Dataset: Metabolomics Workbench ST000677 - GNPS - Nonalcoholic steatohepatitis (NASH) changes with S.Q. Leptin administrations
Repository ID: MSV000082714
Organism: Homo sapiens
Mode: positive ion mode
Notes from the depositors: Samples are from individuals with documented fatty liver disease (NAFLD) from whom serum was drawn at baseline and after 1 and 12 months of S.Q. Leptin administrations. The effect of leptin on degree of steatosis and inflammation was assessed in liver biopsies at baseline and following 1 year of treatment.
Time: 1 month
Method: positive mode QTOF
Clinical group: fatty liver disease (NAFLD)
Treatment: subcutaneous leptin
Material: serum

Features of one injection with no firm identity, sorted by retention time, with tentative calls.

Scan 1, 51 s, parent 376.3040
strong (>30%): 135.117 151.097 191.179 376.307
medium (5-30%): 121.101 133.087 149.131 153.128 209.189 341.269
Best ion formula, uncertain: C20H42NO5+. (p = 0.75).
Peak formulas, by exact mass: 121.101 C9H13+; 135.117 C10H15+; 151.097 C6H15O4+; 153.128 C10H17O+; 191.179 C14H23+; 341.269 C20H37O4+; 376.307 precursor

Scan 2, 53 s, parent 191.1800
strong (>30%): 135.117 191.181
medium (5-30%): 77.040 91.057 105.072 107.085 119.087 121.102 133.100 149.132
The ion is C14H23+. This scan alone may not settle the call. (p = 0.95).
Peak formulas, by exact mass: 107.085 C8H11+; 121.102 C9H13+; 133.100 C10H13+; 135.117 C10H15+; 149.132 C11H17+; 191.181 precursor

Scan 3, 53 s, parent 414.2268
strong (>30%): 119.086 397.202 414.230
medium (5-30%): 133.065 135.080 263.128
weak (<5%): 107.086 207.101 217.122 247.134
Likely formula C24H28O5 ([M+NH4]+, ion C24H32NO5+). (p = 0.88).
Peak formulas, by exact mass: 107.086 C8H11+; 119.086 C9H11+; 133.065 C9H9O+; 135.080 C9H11O+; 207.101 C12H15O3+; 247.134 C15H19O3+; 263.128 C15H19O4+; 397.202 C24H29O5+; 414.230 precursor

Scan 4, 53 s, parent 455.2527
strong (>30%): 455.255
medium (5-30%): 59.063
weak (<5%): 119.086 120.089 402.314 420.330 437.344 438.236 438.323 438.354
The ion is C26H35N2O5+. This ion alone may not settle the call.

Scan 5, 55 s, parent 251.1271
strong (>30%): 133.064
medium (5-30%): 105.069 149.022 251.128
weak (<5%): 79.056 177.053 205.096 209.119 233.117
Likely formula C14H18O4 ([M+H]+, ion C14H19O4+). Class: Benzene and substituted derivatives. (p = 0.81).
Peak formulas, by exact mass: 105.069 C8H9+; 133.064 C9H9O+; 251.128 precursor

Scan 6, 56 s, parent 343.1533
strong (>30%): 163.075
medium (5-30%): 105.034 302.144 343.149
Tentatively Di(propylene glycol) dibenzoate, CC(COCC(C)OC(=O)c1ccccc1)OC(=O)c1ccccc1 (C20H22O5, [M+H]+). (p = 0.69).
Possible structures for C20H22O5 [M+H]+ (probability): Di(propylene glycol) dibenzoate, CC(COCC(C)OC(=O)c1ccccc1)OC(=O)c1ccccc1: 0.69; 2-(2-benzoyloxypropoxy)propyl benzoate, CC(COC(=O)c1ccccc1)OCC(C)OC(=O)c1ccccc1: 0.09; 3-(3-benzoyloxypropoxy)propyl benzoate, O=C(OCCCOCCCOC(=O)c1ccccc1)c1ccccc1: 0.08; 2-(1-benzoyloxypropan-2-yloxy)propyl benzoate, CC(COC(=O)c1ccccc1)OC(C)COC(=O)c1ccccc1: 0.08; something else: 0.06
Peak formulas, by exact mass: 105.034 C7H5O+; 163.075 C10H11O2+

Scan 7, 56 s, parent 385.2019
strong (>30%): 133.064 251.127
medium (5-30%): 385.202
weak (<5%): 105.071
Likely formula C23H28O5 ([M+H]+, ion C23H29O5+). (p = 0.86).
Peak formulas, by exact mass: 133.064 C9H9O+; 251.127 C14H19O4+; 385.202 precursor

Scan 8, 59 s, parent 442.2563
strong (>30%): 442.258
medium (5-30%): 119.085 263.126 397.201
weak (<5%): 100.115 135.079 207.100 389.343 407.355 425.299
Mass differences fit C2H7N to 397.201. Low-mass fragments fit 119.085 C9H11+. Ranked ion formulas (unconfirmed): C26H36NO5+, score 0.15.

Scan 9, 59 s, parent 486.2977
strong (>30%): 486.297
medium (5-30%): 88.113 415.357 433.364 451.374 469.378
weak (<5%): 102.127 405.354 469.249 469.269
Low-mass fragments fit 102.127 C6H16N+, 88.113 C5H14N+.

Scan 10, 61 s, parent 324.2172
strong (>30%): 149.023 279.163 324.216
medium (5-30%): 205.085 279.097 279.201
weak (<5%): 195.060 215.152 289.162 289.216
The ion is C18H30NO4+. This scan alone may not settle the call.

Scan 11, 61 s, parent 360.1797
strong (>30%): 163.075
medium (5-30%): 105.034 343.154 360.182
[M+NH4]+ of C20H22O5; a weak lead is Di(propylene glycol) dibenzoate, CC(COCC(C)OC(=O)c1ccccc1)OC(=O)c1ccccc1 or something close to it. (p = 0.58).
Possible structures for C20H22O5 [M+NH4]+ (probability): Di(propylene glycol) dibenzoate, CC(COCC(C)OC(=O)c1ccccc1)OC(=O)c1ccccc1: 0.40; 3-(3-benzoyloxypropoxy)propyl benzoate, O=C(OCCCOCCCOC(=O)c1ccccc1)c1ccccc1: 0.08; 2-(2-benzoyloxypropoxy)propyl benzoate, CC(COC(=O)c1ccccc1)OCC(C)OC(=O)c1ccccc1: 0.04; 2-(1-benzoyloxypropan-2-yloxy)propyl benzoate, CC(COC(=O)c1ccccc1)OC(C)COC(=O)c1ccccc1: 0.03; something else: 0.45
Peak formulas, by exact mass: 105.034 C7H5O+; 163.075 C10H11O2+; 343.154 C20H23O5+; 360.182 precursor

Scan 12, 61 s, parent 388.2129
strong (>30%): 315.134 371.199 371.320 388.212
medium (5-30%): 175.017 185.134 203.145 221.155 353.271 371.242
Mass differences fit C8H13NO5 to 185.134.

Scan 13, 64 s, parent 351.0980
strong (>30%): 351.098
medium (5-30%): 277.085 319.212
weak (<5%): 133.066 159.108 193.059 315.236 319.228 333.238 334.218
The ion is C19H20KO4+. This ion alone may not settle the call.

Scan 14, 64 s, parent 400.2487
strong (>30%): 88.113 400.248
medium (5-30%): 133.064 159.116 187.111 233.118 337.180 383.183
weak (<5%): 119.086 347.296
Ranked ion formulas (unconfirmed): C24H34NO4+, score 0.67. If right, neutral C24H33NO4, [M+H]+. Assuming C24H34NO4+: peaks explained: 337.180 C22H25O3+, 233.118 C14H17O3+, 187.111 C13H15O+, 159.116 C12H15+, 133.064 C9H9O+, 119.086 C9H11+, 88.113 C5H14N+.

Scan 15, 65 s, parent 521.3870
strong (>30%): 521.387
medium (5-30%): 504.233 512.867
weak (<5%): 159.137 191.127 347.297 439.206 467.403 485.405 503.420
No annotation.

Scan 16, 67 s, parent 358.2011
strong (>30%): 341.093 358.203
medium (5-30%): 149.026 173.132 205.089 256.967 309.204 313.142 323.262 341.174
Best ion formula, uncertain: C21H28NO4+. This spectrum alone may not be enough to confirm it. Some main peaks are unassigned, so the spectrum may be mixed.

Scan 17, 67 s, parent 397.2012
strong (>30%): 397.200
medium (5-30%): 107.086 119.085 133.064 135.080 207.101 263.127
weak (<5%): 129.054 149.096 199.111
Best ion formula, uncertain: C24H29O5+. (p = 0.58).
Possible structures for C24H30O6 [M+H-H2O]+ (probability): Dimethyldibenzylidene sorbitol, Cc1ccc(C2OC3COC(c4ccc(C)c(C)c4)OC3C(C(O)CO)O2)cc1C: 0.10; Cc1cc(C)cc(C2OC3COC(c4cc(C)cc(C)c4)OC3C(C(O)CO)O2)c1: 0.03; something else: 0.87
Peak formulas, by exact mass: 107.086 C8H11+; 119.085 C9H11+; 129.054 C6H9O3+; 133.064 C9H9O+; 135.080 C9H11O+; 149.096 C10H13O+; 199.111 C14H15O+; 207.101 C12H15O3+; 263.127 C15H19O4+; 397.200 precursor

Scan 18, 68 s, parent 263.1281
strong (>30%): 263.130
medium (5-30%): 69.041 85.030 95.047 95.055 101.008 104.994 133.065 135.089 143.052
Unassigned.

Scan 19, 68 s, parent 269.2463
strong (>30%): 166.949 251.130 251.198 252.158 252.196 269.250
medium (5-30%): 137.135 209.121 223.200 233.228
Best ion formula, uncertain: C17H33O2+.

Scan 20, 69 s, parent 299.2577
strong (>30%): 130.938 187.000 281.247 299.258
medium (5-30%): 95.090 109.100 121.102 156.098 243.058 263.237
The ion is C18H35O3+. This scan alone may not settle the call.

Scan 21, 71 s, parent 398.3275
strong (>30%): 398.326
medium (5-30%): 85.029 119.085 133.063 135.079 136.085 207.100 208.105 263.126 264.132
Best ion formula, uncertain: C23H44NO4+.

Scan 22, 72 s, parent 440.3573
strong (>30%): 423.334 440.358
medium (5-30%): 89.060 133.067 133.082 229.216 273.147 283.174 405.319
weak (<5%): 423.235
Likely formula C22H46O7 ([M+NH4]+, ion C22H50NO7+). Class: Organooxygen compounds. This scan alone may not settle the call. (p = 0.88).
Possible structures for C22H46O7 [M+NH4]+ (probability): CCCCCCCCCCOCCOCCOCCOCCOCCOCCO: 0.43; CCCCCC(CCC)COCCOCCOCCOCCOCCOCCO: 0.04; CCCCCCCC(C)COCCOCCOCCOCCOCCOCCO: 0.03; CC(C)CCCCCCCOCCOCCOCCOCCOCCOCCO: 0.03; something else: 0.47
Peak formulas, by exact mass: 89.060 C4H9O2+; 229.216 C14H29O2+; 283.174 C12H27O7+; 405.319 C22H45O6+; 423.334 C22H47O7+; 440.358 precursor

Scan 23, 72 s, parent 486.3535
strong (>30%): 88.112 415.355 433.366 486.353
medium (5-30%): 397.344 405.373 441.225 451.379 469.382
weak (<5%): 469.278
Low-mass fragments fit 88.112 C5H14N+.

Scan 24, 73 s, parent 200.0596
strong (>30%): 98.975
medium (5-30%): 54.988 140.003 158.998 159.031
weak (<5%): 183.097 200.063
Reads as calcium adduct ion (CaC7H14NO3+). (p = 0.58)

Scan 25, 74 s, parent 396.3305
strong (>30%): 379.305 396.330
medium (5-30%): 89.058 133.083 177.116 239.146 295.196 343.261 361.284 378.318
Mass differences fit NH3 to 379.305. Ranked ion formulas (unconfirmed): C24H46NOS+, score 0.12.

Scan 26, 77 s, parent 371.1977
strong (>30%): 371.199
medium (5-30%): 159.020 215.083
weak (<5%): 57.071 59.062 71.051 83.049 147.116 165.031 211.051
Likely metal adduct ion. (p = 0.51)

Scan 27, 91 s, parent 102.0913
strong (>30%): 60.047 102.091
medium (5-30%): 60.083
Best ion formula, uncertain: C5H12NO+.

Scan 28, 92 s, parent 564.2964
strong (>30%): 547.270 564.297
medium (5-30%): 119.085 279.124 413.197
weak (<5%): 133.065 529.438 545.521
Best ion formula, uncertain: C33H42NO7+. (p = 0.57).
Peak formulas, by exact mass: 119.085 C9H11+; 133.065 C9H9O+; 279.124 C15H19O5+; 413.197 C24H29O6+; 547.270 C33H39O7+; 564.297 precursor

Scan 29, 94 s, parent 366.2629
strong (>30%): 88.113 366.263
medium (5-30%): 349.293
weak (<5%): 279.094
Best ion formula, uncertain: C21H36NO4+. (p = 0.85).
Peak formulas, by exact mass: 88.113 C5H14N+; 366.263 precursor

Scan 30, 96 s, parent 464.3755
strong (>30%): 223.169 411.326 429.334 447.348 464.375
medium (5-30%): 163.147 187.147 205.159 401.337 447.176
Likely formula C28H46O4 ([M+NH4]+, ion C28H50NO4+). (p = 0.76).
Peak formulas, by exact mass: 205.159 C14H21O+; 223.169 C14H23O2+; 411.326 C28H43O2+; 429.334 C28H45O3+; 447.348 C28H47O4+; 464.375 precursor

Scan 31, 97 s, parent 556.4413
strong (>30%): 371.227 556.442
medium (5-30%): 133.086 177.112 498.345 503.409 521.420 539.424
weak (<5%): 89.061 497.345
[M+NH4]+ of C28H58O9; a weak lead is Octaethylene glycol monododecyl ether, CCCCCCCCCCCCOCCOCCOCCOCCOCCOCCOCCOCCO or something close to it.

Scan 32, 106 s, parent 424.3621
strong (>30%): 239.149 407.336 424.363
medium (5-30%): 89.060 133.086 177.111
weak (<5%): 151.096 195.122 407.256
[M+NH4]+ of C22H46O6; probably Laureth-5, CCCCCCCCCCCCOCCOCCOCCOCCOCCO or a near isomer. Class: Organooxygen compounds. (p = 0.78).
Possible structures for C22H46O6 [M+NH4]+ (probability): Laureth-5, CCCCCCCCCCCCOCCOCCOCCOCCOCCO: 0.78; CCCCCCCCCCC(C)OCCOCCOCCOCCOCCO: 0.04; something else: 0.18
Peak formulas, by exact mass: 239.149 C10H23O6+; 407.336 C22H47O6+; 424.363 precursor

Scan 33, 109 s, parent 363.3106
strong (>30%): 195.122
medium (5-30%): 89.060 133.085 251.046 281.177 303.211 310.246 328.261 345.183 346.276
[M+H]+ of C20H42O5; a weak lead is 3,6,9,12-Tetraoxatetracosan-1-ol, CCCCCCCCCCCCOCCOCCOCCOCCO or something close to it. Class: Organooxygen compounds. This scan alone may not settle the call. (p = 0.52).
Possible structures for C20H42O5 [M+H]+ (probability): 3,6,9,12-Tetraoxatetracosan-1-ol, CCCCCCCCCCCCOCCOCCOCCOCCO: 0.52; 2-[2-[2-(2-dodecan-2-yloxyethoxy)ethoxy]ethoxy]ethanol, CCCCCCCCCCC(C)OCCOCCOCCOCCO: 0.07; something else: 0.41
Peak formulas, by exact mass: 195.122 C8H19O5+

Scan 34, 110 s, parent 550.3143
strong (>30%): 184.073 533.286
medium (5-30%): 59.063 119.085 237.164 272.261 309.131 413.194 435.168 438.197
Mass differences fit NH3 to 533.286. Low-mass fragments fit 119.085 C9H11+. Ranked ion formulas (unconfirmed): C25H48N3O8S+, score 0.15.
